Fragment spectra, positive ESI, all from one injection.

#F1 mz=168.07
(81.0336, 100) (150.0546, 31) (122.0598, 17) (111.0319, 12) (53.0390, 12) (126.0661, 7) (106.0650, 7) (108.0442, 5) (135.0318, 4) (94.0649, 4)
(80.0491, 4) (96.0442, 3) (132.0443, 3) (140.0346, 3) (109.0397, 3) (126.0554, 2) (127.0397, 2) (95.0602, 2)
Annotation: By mass alone: 106.0650 C7H8N+. RT 7.2 min.

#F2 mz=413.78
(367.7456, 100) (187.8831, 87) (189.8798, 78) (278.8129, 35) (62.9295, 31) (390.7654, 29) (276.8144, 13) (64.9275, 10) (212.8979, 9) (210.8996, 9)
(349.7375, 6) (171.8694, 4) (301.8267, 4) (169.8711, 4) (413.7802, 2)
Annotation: Reads as inorganic or metal-containing ion. RT 7.3 min.

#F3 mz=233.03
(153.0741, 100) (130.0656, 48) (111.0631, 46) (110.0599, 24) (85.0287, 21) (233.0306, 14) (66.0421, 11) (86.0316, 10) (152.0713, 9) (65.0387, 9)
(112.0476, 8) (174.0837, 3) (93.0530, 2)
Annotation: The ion is C8H10NO5S+. What was isolated is the M+1 isotope of that ion. RT 7.3 min.

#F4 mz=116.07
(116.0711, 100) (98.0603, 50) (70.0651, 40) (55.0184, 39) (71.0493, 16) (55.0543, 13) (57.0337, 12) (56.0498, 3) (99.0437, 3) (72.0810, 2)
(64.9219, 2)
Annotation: By mass alone: 99.0437 C5H7O2+, 98.0603 C5H8NO+, 71.0493 C4H7O+, 70.0651 C4H8N+, 57.0337 C3H5O+, 56.0498 C3H6N+, 55.0543 C4H7+, 55.0184 C3H3O+. RT 7.3 min.

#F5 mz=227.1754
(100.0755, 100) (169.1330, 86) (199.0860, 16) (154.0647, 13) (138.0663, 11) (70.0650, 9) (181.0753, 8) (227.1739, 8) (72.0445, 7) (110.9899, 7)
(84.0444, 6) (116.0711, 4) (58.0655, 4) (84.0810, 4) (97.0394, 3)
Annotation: By mass alone: 100.0755 C5H10NO+, 84.0444 C4H6NO+, 72.0445 C3H6NO+, 70.0650 C4H8N+. RT 7.3 min.

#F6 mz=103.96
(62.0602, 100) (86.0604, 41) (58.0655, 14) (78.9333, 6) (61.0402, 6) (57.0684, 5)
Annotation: Unknown. RT 7.3 min.

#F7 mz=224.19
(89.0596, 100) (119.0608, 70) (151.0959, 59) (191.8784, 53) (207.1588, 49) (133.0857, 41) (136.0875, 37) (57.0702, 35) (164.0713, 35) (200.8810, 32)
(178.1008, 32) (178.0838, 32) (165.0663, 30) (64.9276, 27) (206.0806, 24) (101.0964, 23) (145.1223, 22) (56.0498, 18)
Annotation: No annotation. RT 7.3 min.

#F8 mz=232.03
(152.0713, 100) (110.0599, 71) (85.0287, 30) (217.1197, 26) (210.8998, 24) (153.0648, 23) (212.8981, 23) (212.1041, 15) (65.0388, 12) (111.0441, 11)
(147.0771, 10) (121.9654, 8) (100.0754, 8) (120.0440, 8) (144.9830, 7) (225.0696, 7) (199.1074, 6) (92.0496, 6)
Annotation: Unknown. RT 7.3 min.

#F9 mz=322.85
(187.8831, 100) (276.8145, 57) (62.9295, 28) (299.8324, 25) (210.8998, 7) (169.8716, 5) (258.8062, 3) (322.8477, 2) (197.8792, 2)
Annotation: Reads as inorganic or metal-containing ion. RT 7.3 min.

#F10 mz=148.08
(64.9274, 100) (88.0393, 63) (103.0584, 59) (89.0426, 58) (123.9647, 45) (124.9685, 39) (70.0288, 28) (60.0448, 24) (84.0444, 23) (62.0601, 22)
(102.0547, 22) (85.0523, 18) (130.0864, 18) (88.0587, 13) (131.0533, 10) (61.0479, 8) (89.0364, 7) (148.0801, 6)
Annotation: Tentative composition C5H11N2O3+. What was isolated is the M+1 isotope of that ion. RT 7.3 min.

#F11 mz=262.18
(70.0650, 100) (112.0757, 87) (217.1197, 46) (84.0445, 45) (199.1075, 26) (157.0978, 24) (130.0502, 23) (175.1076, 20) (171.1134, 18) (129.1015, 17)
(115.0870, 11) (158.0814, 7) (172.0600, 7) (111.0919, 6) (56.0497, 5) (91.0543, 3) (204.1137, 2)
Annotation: By mass alone: 112.0757 C6H10NO+, 111.0919 C6H11N2+, 84.0445 C4H6NO+, 70.0650 C4H8N+. RT 7.3 min.

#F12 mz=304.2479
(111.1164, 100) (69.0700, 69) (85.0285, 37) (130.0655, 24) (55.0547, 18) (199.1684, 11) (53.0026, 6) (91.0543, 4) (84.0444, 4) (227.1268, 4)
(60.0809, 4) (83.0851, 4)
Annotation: By mass alone: 111.1164 C8H15+, 85.0285 C4H5O2+, 69.0700 C5H9+, 55.0547 C4H7+. RT 7.3 min.

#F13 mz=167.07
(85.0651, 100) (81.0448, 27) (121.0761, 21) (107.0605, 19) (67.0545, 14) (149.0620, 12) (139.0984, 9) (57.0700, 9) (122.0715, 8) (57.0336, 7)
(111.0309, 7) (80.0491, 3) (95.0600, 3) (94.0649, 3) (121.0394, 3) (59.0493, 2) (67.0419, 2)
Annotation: By mass alone: 122.0715 C6H8N3+, 121.0761 C7H9N2+, 107.0605 C6H7N2+, 85.0651 C5H9O+, 67.0545 C5H7+, 57.0700 C4H9+, 57.0336 C3H5O+. RT 7.3 min.

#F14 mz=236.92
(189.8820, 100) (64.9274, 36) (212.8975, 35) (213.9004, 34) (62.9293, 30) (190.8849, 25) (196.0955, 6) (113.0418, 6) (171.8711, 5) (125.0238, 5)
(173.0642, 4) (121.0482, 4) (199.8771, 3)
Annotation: Reads as inorganic or metal-containing ion. RT 7.3 min.

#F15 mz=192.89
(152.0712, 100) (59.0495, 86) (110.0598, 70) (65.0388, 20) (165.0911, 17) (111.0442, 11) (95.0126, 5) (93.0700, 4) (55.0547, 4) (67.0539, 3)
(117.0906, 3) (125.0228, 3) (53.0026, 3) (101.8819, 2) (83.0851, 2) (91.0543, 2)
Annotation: No annotation. RT 7.3 min.

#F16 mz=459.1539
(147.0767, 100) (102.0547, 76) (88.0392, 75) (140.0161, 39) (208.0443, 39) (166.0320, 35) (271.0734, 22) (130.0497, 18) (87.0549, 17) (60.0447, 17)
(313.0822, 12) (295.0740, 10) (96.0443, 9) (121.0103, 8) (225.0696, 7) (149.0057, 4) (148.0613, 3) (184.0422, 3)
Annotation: By mass alone: 147.0767 C5H11N2O3+, 130.0497 C5H8NO3+, 102.0547 C4H8NO2+, 96.0443 C5H6NO+, 88.0392 C3H6NO2+, 87.0549 C3H7N2O+, 60.0447 C2H6NO+. RT 7.3 min.

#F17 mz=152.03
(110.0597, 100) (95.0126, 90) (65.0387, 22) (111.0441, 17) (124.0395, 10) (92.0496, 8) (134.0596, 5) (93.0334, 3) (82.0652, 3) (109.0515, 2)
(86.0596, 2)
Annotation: No annotation. RT 7.3 min.

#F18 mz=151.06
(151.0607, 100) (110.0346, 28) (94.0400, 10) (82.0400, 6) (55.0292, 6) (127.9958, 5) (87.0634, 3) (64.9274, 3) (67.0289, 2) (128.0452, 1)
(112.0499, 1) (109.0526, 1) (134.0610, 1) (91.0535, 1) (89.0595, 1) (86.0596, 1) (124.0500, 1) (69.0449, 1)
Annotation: By mass alone: 110.0346 C4H4N3O+, 94.0400 C4H4N3+, 82.0400 C3H4N3+, 67.0289 C3H3N2+, 55.0292 C2H3N2+. RT 7.3 min.

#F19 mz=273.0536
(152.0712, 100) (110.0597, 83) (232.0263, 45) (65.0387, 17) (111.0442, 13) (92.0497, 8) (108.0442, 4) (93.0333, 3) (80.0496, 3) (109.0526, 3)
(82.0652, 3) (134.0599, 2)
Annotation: By mass alone: 111.0442 C6H7O2+, 110.0597 C6H8NO+, 92.0497 C6H6N+, 65.0387 C5H5+. RT 7.3 min.

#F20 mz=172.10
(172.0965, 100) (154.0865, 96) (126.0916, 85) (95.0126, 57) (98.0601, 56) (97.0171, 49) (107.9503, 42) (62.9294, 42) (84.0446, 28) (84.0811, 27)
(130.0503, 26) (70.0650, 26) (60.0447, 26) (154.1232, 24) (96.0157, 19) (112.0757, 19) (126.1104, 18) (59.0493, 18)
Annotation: No annotation. RT 7.3 min.

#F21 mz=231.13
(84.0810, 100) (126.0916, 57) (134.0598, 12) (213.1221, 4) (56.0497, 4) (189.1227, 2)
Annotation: No confident match or formula. RT 7.3 min.

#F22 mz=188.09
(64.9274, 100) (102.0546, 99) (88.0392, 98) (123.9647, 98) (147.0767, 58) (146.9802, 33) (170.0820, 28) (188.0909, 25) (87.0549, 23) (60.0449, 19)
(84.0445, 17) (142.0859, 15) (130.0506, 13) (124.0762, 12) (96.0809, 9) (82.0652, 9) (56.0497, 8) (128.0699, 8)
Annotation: By mass alone: 147.0767 C5H11N2O3+, 142.0859 C7H12NO2+, 102.0546 C4H8NO2+, 96.0809 C6H10N+, 88.0392 C3H6NO2+, 84.0445 C4H6NO+, 82.0652 C5H8N+, 60.0449 C2H6NO+. RT 7.3 min.

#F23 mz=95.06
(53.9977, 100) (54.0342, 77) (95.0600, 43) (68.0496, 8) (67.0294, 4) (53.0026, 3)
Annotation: By mass alone: 68.0496 C4H6N+, 54.0342 C3H4N+. RT 7.3 min.

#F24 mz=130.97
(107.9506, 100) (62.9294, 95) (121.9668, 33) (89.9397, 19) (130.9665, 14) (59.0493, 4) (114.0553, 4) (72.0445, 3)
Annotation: Reads as inorganic or metal-containing ion. RT 7.4 min.

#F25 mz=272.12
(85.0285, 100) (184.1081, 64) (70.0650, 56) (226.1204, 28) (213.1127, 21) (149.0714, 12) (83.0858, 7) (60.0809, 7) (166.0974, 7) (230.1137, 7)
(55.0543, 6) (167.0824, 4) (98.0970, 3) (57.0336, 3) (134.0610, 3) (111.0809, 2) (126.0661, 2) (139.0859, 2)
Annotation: By mass alone: 85.0285 C4H5O2+, 70.0650 C4H8N+, 60.0809 C3H10N+, 55.0543 C4H7+. RT 7.4 min.

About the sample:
Organism or sample type: Homo sapiens
Mass spectrometer: Q Exactive
Run details: extract: chloroform/methanol/water (1:3:1); material: urine; smoking: NonSmoker; clinical group: resistant hypertension patients; method: pHILIC, Q Exactive, positive mode MS/MS
Dataset: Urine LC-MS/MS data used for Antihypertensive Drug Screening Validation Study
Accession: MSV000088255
